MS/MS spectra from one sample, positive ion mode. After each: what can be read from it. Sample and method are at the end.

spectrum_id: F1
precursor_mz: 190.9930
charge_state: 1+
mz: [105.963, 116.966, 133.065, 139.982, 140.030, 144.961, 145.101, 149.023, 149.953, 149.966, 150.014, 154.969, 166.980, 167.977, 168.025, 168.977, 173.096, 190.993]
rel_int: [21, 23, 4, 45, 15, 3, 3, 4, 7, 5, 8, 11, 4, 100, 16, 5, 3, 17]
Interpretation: Reads as inorganic or metal-containing ion. (p = 0.80). Retention time: 318 s.

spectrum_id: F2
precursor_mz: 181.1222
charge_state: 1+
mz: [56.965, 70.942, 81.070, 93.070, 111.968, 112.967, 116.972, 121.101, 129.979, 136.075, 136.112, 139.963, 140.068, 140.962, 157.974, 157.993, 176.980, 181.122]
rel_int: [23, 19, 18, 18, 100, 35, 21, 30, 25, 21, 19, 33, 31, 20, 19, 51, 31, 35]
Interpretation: Ion C11H17O2+, likely [M+H]+ of C11H16O2; structure open. Some main peaks are unassigned, so the spectrum may be mixed. Retention time: 325 s.

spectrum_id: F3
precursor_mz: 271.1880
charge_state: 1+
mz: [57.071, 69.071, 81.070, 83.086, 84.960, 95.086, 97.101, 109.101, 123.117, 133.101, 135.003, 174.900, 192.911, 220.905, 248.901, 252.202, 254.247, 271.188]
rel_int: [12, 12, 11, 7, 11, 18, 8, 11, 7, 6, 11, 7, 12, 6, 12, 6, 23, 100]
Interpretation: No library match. No confident formula. Low-mass fragments fit 69.071 C5H9+, 57.071 C4H9+. Retention time: 327 s.

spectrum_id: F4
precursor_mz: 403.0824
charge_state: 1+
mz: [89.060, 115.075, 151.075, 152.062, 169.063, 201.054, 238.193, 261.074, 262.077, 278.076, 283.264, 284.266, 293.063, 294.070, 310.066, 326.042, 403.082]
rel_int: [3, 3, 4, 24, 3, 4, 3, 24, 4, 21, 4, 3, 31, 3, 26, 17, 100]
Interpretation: Tentatively 1-(benzenesulfinyl)-4-[4-(benzenesulfinyl)phenyl]benzene, O=S(c1ccccc1)c1ccc(-c2ccc(S(=O)c3ccccc3)cc2)cc1 (C24H18O2S2, [M+H]+). Likely class: Benzene and substituted derivatives. (p = 0.54). Retention time: 318 s.
Assigned peaks: 403.082 = C24H19O2S2+ (precursor); 326.042 = C18H14O2S2+•; 293.063 = C18H13O2S+; 278.076 = C18H14OS+•; 261.074 = C18H13S+; 152.062 = C12H8+•; 151.075 = C9H11O2+
Chance of each structure for C24H18O2S2 [M+H]+: 0.54 1-(benzenesulfinyl)-4-[4-(benzenesulfinyl)phenyl]benzene, O=S(c1ccccc1)c1ccc(-c2ccc(S(=O)c3ccccc3)cc2)cc1; 0.10 1-[4-(benzenesulfonyl)phenyl]-4-phenylsulfanylbenzene, O=S(=O)(c1ccccc1)c1ccc(-c2ccc(Sc3ccccc3)cc2)cc1; 0.36 something else

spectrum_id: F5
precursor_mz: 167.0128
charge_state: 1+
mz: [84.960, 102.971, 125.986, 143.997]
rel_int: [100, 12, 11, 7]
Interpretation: Reads as inorganic or metal-containing ion. (p = 0.80). Retention time: 322 s.

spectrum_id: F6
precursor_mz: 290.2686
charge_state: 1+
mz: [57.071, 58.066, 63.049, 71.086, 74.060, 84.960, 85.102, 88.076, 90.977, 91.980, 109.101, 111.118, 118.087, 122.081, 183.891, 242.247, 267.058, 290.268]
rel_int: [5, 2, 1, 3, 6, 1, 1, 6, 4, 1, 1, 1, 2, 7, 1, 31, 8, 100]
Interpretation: Ion C16H36NO3+, likely [M+H]+ of C16H35NO3; structure open. Retention time: 328 s.

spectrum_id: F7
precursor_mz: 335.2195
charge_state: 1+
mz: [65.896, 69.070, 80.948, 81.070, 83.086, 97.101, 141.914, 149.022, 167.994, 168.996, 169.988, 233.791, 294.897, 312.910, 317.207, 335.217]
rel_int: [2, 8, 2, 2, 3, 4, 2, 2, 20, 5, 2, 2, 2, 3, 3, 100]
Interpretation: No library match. No confident formula. Low-mass fragments fit 97.101 C7H13+, 83.086 C6H11+, 81.070 C6H9+, 69.070 C5H9+. Retention time: 327 s.

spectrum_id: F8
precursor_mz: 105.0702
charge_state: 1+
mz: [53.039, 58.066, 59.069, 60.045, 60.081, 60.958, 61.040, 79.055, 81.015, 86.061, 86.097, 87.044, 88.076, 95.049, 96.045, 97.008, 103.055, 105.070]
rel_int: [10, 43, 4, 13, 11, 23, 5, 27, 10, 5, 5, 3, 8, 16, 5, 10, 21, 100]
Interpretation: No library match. No confident formula. Low-mass fragments fit 103.055 C8H7+, 79.055 C6H7+. Retention time: 321 s.

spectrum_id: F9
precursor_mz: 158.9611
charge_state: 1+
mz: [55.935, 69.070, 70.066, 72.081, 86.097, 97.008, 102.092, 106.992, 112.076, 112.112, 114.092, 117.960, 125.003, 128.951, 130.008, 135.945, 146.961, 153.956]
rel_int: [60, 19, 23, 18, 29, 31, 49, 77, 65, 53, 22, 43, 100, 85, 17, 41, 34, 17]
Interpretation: Reads as iron adduct ion (FeC3H5NO3+). (p = 0.95). Retention time: 326 s.

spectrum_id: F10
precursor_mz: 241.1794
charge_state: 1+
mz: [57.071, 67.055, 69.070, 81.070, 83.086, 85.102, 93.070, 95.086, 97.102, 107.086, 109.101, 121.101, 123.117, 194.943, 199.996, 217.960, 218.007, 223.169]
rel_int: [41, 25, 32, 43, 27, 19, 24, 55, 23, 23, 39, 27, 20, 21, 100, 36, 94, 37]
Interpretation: The ion is C14H25O3+. A better scan would help confirm this. (p = 0.91). Retention time: 328 s.
Assigned peaks: 223.169 = C14H23O2+ (H2O lost); 123.117 = C9H15+; 121.101 = C9H13+; 109.101 = C8H13+; 107.086 = C8H11+; 97.102 = C7H13+; 95.086 = C7H11+; 93.070 = C7H9+; 85.102 = C6H13+; 83.086 = C6H11+; 81.070 = C6H9+; 69.070 = C5H9+; 67.055 = C5H7+; 57.071 = C4H9+

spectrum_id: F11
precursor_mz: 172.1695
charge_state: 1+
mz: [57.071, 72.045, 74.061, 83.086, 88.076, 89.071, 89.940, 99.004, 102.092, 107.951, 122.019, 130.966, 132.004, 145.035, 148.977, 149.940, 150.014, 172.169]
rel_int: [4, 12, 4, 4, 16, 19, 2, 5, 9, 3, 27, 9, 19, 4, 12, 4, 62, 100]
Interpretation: The ion is C10H22NO+. Retention time: 317 s.

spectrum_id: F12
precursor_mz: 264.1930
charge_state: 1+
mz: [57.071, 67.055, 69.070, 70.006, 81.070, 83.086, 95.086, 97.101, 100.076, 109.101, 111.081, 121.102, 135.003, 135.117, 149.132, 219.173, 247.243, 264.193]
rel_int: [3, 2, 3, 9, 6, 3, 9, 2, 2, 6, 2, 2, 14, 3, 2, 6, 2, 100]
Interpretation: Tentative composition C14H27NNaO2+. (p = 0.56). Retention time: 317 s.
Assigned peaks: 264.193 = C14H27NNaO2+ (precursor); 149.132 = C11H17+; 135.117 = C10H15+; 121.102 = C9H13+; 111.081 = C7H11O+; 109.101 = C8H13+; 100.076 = C5H10NO+; 97.101 = C7H13+; 95.086 = C7H11+; 83.086 = C6H11+; 81.070 = C6H9+; 69.070 = C5H9+; 67.055 = C5H7+; 57.071 = C4H9+

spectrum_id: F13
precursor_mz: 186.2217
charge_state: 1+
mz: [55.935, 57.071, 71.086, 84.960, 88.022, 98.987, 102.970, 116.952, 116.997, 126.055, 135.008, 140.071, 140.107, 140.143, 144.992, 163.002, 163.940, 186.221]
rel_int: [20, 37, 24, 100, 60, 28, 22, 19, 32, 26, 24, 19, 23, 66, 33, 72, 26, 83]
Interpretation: Tentative composition C12H28N+. Some main peaks are unassigned, so the spectrum may be mixed. Retention time: 317 s.

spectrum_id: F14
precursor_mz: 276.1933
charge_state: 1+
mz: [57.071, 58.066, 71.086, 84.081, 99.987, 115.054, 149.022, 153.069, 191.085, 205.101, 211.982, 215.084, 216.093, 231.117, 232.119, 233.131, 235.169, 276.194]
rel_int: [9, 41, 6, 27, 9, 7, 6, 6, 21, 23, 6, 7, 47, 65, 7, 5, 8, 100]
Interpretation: The ion is C15H27NNaO2+. Another ion of the same compound would help confirm this. Retention time: 326 s.

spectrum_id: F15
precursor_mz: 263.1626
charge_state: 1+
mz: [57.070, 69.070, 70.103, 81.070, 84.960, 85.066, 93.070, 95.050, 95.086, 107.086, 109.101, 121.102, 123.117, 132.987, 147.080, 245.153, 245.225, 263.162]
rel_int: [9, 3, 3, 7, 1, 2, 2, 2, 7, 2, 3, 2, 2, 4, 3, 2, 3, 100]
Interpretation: Tentative composition C14H24NaO3+. Another ion of the same compound would help confirm this. (p = 0.75). Retention time: 323 s.
Assigned peaks: 263.162 = C14H24NaO3+ (precursor); 123.117 = C9H15+; 121.102 = C9H13+; 109.101 = C8H13+; 107.086 = C8H11+; 95.086 = C7H11+; 95.050 = C6H7O+; 93.070 = C7H9+; 85.066 = C5H9O+; 81.070 = C6H9+; 69.070 = C5H9+; 57.070 = C4H9+

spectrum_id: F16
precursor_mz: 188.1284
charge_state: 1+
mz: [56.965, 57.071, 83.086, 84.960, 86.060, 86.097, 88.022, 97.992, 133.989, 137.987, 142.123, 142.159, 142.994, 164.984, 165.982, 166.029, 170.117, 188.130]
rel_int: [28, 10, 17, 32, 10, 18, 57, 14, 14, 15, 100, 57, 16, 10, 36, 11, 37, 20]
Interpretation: Ion C9H18NO3+, likely [M+H]+ of C9H17NO3; structure open. Some main peaks are unassigned, so the spectrum may be mixed. Retention time: 324 s.

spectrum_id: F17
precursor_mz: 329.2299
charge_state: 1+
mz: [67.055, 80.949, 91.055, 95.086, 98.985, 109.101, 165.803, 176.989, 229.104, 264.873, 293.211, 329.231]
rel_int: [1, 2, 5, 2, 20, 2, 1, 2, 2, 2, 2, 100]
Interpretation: Tentative composition C16H34NaO5+. Another ion of the same compound would help confirm this. Retention time: 324 s.

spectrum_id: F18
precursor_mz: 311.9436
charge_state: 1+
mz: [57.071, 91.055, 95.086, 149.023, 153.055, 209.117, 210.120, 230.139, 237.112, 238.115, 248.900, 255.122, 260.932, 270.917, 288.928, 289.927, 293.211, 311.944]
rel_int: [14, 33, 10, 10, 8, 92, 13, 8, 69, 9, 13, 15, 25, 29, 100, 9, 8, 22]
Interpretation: Reads as inorganic or metal-containing ion. A better scan would help confirm this. (p = 0.78). Retention time: 325 s.

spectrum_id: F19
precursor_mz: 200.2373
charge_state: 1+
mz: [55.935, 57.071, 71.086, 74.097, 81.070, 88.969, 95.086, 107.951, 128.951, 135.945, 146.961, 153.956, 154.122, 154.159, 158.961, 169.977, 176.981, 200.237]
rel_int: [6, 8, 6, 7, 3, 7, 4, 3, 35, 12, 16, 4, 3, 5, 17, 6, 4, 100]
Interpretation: Tentative composition C13H30N+. A better scan would help confirm this. Retention time: 324 s.

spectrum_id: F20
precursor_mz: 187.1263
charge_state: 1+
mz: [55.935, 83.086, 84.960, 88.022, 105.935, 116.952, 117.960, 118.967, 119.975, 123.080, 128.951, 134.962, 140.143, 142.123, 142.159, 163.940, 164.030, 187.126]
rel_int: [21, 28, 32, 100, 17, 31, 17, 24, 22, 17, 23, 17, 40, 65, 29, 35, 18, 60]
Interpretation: Tentative composition C9H19N2S+. This spectrum alone may not be enough to confirm it. Some main peaks are unassigned, so the spectrum may be mixed. Retention time: 328 s.

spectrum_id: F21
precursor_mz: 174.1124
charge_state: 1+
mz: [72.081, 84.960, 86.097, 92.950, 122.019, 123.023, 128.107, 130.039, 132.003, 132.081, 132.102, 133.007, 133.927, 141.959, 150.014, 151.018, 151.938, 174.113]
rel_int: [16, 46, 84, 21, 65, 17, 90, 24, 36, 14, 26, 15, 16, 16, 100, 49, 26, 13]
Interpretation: Ion C8H16NO3+, likely [M+H]+ of C8H15NO3; structure open. Retention time: 321 s.

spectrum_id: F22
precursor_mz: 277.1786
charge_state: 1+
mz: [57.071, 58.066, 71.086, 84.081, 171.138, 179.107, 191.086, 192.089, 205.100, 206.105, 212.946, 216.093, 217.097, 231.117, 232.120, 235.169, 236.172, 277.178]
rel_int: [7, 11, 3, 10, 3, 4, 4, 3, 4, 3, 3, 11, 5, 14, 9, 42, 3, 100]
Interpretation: Tentative composition C20H22N+. What was isolated is the M+1 isotope of that ion. (p = 0.89). Retention time: 319 s.

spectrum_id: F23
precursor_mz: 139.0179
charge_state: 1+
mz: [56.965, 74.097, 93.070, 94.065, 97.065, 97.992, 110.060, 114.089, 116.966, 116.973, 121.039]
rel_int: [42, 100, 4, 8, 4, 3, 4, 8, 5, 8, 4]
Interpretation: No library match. No confident formula. Retention time: 327 s.

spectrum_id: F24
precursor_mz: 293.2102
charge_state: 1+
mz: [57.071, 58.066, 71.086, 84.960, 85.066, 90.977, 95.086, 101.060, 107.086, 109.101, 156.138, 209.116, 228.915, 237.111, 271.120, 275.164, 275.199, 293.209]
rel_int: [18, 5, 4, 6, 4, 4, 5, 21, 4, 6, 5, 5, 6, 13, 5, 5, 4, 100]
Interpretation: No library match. No confident formula. Losses from the precursor: H2O to 275.199. Low-mass fragments fit 109.101 C8H13+, 107.086 C8H11+, 101.060 C5H9O2+, 95.086 C7H11+, 85.066 C5H9O+, 71.086 C5H11+, 58.066 C3H8N+. Retention time: 322 s.

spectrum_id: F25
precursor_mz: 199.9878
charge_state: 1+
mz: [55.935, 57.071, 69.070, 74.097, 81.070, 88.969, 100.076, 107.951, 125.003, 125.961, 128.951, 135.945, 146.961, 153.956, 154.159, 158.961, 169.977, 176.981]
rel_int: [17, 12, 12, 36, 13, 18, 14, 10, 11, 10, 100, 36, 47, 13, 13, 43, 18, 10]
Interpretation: Reads as inorganic or metal-containing ion. (p = 0.80). Retention time: 328 s.

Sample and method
Mass spectrometer: Q Exactive
Method: C18 positive ESI Q Exactive Plus
Run type: standard
Title: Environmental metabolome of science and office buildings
Tags: built environment
Accession: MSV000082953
